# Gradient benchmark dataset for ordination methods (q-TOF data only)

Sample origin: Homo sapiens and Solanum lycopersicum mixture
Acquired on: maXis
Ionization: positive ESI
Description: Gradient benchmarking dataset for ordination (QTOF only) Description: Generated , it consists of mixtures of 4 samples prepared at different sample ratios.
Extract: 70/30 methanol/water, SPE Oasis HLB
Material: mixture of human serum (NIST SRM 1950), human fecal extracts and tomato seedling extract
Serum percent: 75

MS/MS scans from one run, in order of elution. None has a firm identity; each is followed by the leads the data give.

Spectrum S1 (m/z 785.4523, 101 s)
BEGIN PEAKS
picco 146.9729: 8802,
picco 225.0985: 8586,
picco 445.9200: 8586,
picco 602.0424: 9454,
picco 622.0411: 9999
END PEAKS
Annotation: Tentative composition C44H65O12+. This scan alone may not settle the call.

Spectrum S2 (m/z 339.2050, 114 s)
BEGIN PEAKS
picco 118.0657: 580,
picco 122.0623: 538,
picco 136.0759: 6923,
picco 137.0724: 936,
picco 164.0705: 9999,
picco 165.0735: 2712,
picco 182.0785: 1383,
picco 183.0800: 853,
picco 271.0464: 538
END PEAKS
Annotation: Likely formula C21H26N2O2 ([M+H]+, ion C21H27N2O2+). Confidence 0.71.

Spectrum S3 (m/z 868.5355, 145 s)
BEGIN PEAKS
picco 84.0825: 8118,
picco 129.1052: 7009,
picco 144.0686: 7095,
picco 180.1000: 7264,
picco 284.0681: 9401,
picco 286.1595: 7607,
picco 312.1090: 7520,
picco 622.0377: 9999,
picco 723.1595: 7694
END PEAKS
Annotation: Tentative composition C46H78NO14+. This scan alone may not settle the call. Confidence 0.67.

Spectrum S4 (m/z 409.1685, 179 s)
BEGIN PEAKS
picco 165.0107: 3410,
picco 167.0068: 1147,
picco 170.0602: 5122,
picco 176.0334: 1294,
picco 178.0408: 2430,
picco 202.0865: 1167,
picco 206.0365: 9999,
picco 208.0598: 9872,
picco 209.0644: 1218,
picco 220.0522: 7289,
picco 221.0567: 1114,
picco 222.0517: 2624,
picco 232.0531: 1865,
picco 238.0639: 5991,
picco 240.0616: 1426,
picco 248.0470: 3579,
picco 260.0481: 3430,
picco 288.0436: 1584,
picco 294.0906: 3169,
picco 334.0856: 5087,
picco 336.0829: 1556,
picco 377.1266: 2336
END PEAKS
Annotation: Reads as metal adduct ion. Confidence 0.66.

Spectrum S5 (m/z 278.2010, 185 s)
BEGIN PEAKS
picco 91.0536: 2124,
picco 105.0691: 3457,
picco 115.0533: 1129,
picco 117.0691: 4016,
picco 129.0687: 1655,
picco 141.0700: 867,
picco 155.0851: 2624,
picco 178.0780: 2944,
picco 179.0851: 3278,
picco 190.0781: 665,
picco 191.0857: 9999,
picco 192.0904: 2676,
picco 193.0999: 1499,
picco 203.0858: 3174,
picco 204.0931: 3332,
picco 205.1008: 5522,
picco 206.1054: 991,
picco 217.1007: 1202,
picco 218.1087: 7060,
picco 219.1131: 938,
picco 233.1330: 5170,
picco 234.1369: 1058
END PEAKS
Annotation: Likely calcium adduct ion: CaC12H32NO3+. Confidence 0.51.

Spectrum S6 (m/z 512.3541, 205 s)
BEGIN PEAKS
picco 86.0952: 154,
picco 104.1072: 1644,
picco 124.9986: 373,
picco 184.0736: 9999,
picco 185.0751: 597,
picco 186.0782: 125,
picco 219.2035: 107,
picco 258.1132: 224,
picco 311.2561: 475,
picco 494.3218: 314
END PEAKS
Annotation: Tentative composition C25H55NO5PS+. Confidence 0.61.

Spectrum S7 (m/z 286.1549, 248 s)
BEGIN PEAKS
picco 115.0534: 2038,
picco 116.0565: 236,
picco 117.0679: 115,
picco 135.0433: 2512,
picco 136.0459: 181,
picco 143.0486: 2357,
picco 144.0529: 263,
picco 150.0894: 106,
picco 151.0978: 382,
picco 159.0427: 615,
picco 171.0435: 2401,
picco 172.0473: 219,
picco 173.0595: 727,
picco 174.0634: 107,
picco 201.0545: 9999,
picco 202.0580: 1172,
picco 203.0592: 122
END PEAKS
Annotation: Assigned ions: 173.0595 C11H9O2+, 171.0435 C11H7O2+, 143.0486 C10H7O+, 135.0433 C8H7O2+, 115.0534 C9H7+. Tentative composition C16H20N3O2+. Confidence 0.65.

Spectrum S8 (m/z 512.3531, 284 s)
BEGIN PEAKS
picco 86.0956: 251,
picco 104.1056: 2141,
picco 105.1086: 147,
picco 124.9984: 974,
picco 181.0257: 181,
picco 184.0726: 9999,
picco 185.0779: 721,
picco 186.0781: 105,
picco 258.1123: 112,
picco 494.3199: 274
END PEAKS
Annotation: Tentative composition C25H55NO5PS+. Confidence 0.61.

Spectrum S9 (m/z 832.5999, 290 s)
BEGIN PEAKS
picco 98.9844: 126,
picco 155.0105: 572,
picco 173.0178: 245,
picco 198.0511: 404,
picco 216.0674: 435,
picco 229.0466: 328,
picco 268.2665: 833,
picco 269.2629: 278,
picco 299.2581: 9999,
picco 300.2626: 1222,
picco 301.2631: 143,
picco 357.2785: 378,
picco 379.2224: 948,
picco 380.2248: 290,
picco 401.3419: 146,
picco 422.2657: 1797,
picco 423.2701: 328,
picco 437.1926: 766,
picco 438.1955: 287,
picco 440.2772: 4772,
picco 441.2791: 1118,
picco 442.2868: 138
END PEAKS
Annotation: Tentative composition C45H87NO10P+. Confidence 0.55.
Ranked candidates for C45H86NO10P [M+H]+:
  CCCCCCCCC=CCCCCCCCCCCCCCC(=O)NC(COP(=O)(O)OCC(O)COC(=O)CCCCCCCCCCCCCC)C(=O)O 43%
  none of these 57%

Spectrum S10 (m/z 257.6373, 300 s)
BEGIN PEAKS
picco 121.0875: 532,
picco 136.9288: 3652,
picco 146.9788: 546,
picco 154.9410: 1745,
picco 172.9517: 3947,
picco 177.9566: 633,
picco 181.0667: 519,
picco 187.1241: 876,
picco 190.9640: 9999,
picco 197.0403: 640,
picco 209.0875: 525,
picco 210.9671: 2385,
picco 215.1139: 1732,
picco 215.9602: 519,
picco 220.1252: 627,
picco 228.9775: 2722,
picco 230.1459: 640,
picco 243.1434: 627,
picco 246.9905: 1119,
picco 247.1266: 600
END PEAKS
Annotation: Reads as inorganic or metal-containing ion. Confidence 0.80.

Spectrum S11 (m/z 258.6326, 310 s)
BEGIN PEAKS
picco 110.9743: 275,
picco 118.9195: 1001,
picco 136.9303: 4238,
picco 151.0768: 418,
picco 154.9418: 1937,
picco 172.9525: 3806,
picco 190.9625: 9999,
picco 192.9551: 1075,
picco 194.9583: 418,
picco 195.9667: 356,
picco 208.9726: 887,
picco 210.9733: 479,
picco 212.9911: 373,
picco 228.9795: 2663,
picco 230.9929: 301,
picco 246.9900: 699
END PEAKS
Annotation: Reads as inorganic or metal-containing ion. Confidence 0.80.

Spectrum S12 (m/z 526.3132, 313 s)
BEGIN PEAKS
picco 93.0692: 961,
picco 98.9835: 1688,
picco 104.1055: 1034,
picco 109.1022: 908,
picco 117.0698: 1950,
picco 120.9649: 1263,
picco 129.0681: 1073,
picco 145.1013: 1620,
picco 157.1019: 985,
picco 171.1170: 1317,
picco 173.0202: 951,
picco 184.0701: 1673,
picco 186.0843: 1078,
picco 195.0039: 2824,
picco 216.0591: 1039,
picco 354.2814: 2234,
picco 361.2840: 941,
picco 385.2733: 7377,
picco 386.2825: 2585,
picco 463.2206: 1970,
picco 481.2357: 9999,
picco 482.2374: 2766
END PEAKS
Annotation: Tentative composition C24H49NO9P+. Another ion of the same compound would help confirm this. Confidence 0.53.

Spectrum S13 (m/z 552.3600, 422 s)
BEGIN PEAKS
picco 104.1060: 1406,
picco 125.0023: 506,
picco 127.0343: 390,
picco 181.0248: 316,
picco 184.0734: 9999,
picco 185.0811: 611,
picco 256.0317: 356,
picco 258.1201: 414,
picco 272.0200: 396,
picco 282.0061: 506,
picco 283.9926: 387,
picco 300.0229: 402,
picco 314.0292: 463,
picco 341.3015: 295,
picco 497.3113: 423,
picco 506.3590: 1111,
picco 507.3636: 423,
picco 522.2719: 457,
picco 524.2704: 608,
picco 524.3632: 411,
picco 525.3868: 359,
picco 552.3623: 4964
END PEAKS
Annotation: Assigned ions: 506.3590 C26H53NO6P+, 104.1060 C5H14NO+. Tentatively the lipid PC 19:0 (C27H54NO8P, [M+H]+). Confidence 0.57.

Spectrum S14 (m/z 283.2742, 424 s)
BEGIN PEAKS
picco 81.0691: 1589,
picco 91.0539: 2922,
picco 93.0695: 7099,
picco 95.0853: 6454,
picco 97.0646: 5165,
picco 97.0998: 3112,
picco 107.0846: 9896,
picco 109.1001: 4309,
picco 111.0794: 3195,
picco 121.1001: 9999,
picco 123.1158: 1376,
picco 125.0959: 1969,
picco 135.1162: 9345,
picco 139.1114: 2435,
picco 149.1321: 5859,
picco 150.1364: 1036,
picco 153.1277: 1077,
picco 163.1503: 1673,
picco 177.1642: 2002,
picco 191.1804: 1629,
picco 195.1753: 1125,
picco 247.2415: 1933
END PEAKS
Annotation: Tentative composition C17H35N2O+. The call may need more than this one scan. Confidence 0.54.

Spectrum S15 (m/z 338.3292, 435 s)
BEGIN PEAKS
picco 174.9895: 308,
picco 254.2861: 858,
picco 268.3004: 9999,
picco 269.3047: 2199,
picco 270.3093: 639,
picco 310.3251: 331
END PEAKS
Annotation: Tentative composition C19H40N5+. Confidence 0.78.
